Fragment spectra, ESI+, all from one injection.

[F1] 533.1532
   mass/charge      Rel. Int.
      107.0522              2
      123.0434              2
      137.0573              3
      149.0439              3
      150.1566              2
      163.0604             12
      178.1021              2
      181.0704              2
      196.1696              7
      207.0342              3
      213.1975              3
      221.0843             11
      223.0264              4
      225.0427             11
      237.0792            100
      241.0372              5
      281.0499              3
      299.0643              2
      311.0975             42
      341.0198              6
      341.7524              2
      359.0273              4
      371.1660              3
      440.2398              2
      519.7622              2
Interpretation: Fragments with one fitting formula: 163.0604 C6H11O5+. Formula candidates: C20H29N4O11S+ (score 0.28, explains 91%). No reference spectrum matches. It comes off at 867 s.

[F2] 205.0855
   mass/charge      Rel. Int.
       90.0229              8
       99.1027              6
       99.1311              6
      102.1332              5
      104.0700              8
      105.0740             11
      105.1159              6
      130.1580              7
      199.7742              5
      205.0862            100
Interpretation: Ion formula probably C12H13O3+. This scan alone may not settle the call. It comes off at 870 s.

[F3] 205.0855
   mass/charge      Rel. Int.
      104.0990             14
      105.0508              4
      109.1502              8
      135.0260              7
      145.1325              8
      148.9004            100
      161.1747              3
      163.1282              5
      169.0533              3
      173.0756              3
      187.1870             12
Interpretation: Ion formula probably C12H13O3+. This scan alone may not settle the call. Some main peaks are unassigned, so the spectrum may be mixed. It comes off at 841 s.

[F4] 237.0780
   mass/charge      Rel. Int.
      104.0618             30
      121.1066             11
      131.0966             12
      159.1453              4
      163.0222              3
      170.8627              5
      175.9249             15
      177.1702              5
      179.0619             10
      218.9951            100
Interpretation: Ion formula probably C12H14ClN2O+. This scan alone may not settle the call. Some main peaks are unassigned, so the spectrum may be mixed. It comes off at 863 s.

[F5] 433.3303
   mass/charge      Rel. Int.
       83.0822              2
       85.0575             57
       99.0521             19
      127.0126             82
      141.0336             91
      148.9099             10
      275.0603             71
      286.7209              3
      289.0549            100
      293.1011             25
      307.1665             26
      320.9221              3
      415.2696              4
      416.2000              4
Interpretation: Ion formula probably C27H45O4+. This scan alone may not settle the call. Some main peaks are unassigned, so the spectrum may be mixed. It comes off at 862 s.

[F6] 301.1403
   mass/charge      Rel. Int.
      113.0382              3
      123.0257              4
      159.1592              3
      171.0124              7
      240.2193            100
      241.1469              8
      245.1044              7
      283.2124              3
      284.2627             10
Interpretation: The ion is C16H22NaO4+. This ion alone may not settle the call. It comes off at 872 s.

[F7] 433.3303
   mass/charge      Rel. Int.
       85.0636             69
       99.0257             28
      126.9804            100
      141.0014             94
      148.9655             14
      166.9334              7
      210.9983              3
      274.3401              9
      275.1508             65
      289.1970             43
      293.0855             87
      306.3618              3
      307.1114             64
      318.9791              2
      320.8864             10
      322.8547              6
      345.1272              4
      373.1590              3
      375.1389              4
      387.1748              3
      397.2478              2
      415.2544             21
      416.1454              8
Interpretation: Ion formula probably C27H45O4+. This scan alone may not settle the call. Some main peaks are unassigned, so the spectrum may be mixed. It comes off at 843 s.

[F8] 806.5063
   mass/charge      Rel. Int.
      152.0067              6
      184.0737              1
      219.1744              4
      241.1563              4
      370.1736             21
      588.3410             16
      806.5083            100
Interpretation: Tentatively CC(C)Cc1cc(Cn2c(=O)n(Cc3cc(CC(C)C)c(O)c(C(C)(C)C)c3)c(=O)n(Cc3cc(CC(C)C)c(O)c(C(C)(C)C)c3)c2=O)cc(C(C)(C)C)c1O or a related isomer (C48H69N3O6, [M+Na]+). Class: Benzene and substituted derivatives. It comes off at 854 s.
Peak formulas, by exact mass: 152.0067 C3H3N3NaO3+; 219.1744 C15H23O+; 241.1563 C15H22NaO+; 370.1736 C18H25N3NaO4+; 806.5083 C48H69N3NaO6+ precursor
Possible structures for C48H69N3O6 [M+Na]+ (probability): 0.30 Irganox 3114, CC(C)(C)c1cc(Cn2c(=O)n(Cc3cc(C(C)(C)C)c(O)c(C(C)(C)C)c3)c(=O)n(Cc3cc(C(C)(C)C)c(O)c(C(C)(C)C)c3)c2=O)cc(C(C)(C)C)c1O; 0.03 CC(C)Cc1cc(Cn2c(=O)n(Cc3cc(CC(C)C)c(O)c(C(C)(C)C)c3)c(=O)n(Cc3cc(CC(C)C)c(O)c(C(C)(C)C)c3)c2=O)cc(C(C)(C)C)c1O; 0.67 none of these

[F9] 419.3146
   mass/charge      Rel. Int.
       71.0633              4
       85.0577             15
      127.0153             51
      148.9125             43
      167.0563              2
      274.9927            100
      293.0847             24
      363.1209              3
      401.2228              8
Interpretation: Ion formula probably C26H43O4+. This scan alone may not settle the call. Some main peaks are unassigned, so the spectrum may be mixed. It comes off at 844 s.

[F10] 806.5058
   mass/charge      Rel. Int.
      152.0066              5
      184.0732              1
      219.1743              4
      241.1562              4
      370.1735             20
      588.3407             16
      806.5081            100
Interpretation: Tentatively CC(C)Cc1cc(Cn2c(=O)n(Cc3cc(CC(C)C)c(O)c(C(C)(C)C)c3)c(=O)n(Cc3cc(CC(C)C)c(O)c(C(C)(C)C)c3)c2=O)cc(C(C)(C)C)c1O or a related isomer (C48H69N3O6, [M+Na]+). Class: Benzene and substituted derivatives. It comes off at 846 s.
Peak formulas, by exact mass: 152.0066 C3H3N3NaO3+; 219.1743 C15H23O+; 241.1562 C15H22NaO+; 370.1735 C18H25N3NaO4+; 806.5081 C48H69N3NaO6+ precursor
Possible structures for C48H69N3O6 [M+Na]+ (probability): 0.30 Irganox 3114, CC(C)(C)c1cc(Cn2c(=O)n(Cc3cc(C(C)(C)C)c(O)c(C(C)(C)C)c3)c(=O)n(Cc3cc(C(C)(C)C)c(O)c(C(C)(C)C)c3)c2=O)cc(C(C)(C)C)c1O; 0.03 CC(C)Cc1cc(Cn2c(=O)n(Cc3cc(CC(C)C)c(O)c(C(C)(C)C)c3)c(=O)n(Cc3cc(CC(C)C)c(O)c(C(C)(C)C)c3)c2=O)cc(C(C)(C)C)c1O; 0.67 none of these

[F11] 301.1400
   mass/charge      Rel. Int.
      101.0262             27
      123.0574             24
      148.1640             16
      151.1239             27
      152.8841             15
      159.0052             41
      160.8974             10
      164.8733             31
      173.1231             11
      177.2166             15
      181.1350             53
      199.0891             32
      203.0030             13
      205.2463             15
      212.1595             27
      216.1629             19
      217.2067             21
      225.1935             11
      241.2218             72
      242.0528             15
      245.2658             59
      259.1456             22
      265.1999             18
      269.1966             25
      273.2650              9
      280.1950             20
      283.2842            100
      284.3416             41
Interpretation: Ion formula probably C16H22NaO4+. This scan alone may not settle the call. It comes off at 864 s.

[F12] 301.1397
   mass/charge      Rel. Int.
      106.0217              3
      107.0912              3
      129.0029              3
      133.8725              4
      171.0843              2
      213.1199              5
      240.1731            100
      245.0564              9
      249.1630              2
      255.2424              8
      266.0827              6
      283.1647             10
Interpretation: Ion formula probably C16H22NaO4+. This scan alone may not settle the call. It comes off at 849 s.

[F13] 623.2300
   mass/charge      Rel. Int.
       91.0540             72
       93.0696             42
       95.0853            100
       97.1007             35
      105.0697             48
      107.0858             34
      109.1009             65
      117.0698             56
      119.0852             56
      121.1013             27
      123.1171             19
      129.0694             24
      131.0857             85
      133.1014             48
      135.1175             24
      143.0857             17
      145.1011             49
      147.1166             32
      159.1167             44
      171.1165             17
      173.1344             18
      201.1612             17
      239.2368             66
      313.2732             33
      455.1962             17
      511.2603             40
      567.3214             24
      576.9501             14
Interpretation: Formula candidates: C34H41O7P2+ (score 0.56, explains 93%); C30H39O14+ (score 0.13, explains 88%). If right, neutral C34H40O7P2, [M+H]+. If C34H41O7P2+: main product ions: 239.2368 C16H31O+, 171.1165 C13H15+, 159.1167 C12H15+, 147.1166 C11H15+, 145.1011 C11H13+, 143.0857 C11H11+, 135.1175 C10H15+, 133.1014 C10H13+, 131.0857 C10H11+, 129.0694 C10H9+, 123.1171 C9H15+, 121.1013 C9H13+, 119.0852 C9H11+, 117.0698 C9H9+, 109.1009 C8H13+, 107.0858 C8H11+, 105.0697 C8H9+, 97.1007 C7H13+, 95.0853 C7H11+, 93.0696 C7H9+, 91.0540 C7H7+. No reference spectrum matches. It comes off at 867 s.

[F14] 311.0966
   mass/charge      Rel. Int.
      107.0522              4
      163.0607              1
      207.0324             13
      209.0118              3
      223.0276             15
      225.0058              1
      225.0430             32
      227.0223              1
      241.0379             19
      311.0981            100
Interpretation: Likely siloxane background ion. It comes off at 861 s.

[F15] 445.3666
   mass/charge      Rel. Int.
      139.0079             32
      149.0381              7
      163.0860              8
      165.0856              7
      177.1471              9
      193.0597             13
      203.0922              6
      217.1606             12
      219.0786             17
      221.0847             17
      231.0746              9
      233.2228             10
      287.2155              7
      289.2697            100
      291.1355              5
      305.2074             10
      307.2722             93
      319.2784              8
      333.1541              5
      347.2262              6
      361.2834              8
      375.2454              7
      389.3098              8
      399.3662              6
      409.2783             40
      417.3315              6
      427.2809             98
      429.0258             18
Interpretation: Ion formula probably C29H49O3+. This scan alone may not settle the call. Some main peaks are unassigned, so the spectrum may be mixed. It comes off at 864 s.

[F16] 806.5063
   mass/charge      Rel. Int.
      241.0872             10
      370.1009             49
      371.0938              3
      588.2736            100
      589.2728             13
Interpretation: Ion formula probably C48H69N3NaO6+. This scan alone may not settle the call. Some main peaks are unassigned, so the spectrum may be mixed. It comes off at 855 s.

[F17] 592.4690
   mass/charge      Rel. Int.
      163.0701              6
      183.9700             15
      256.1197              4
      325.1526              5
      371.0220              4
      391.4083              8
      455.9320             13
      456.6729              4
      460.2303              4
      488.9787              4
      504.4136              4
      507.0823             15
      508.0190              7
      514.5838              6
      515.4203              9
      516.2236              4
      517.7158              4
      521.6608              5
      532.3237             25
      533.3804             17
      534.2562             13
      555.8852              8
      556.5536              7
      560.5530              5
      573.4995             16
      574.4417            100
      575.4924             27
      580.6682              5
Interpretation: The ion is C32H67NO6P+. This scan alone may not settle the call. Some main peaks are unassigned, so the spectrum may be mixed. It comes off at 875 s.

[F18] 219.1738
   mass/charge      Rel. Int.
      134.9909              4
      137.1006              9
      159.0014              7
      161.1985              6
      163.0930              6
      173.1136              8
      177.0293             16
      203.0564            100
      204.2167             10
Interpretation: The ion is C15H23O+. This scan alone may not settle the call. Some main peaks are unassigned, so the spectrum may be mixed. It comes off at 846 s.

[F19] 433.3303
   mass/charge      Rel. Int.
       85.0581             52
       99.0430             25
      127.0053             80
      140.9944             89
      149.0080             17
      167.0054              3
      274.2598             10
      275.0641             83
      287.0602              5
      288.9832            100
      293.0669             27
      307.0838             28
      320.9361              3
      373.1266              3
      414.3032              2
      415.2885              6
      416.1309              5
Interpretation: Ion formula probably C27H45O4+. This scan alone may not settle the call. Some main peaks are unassigned, so the spectrum may be mixed. It comes off at 870 s.

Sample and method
Instrument: LTQ Velos ETD
This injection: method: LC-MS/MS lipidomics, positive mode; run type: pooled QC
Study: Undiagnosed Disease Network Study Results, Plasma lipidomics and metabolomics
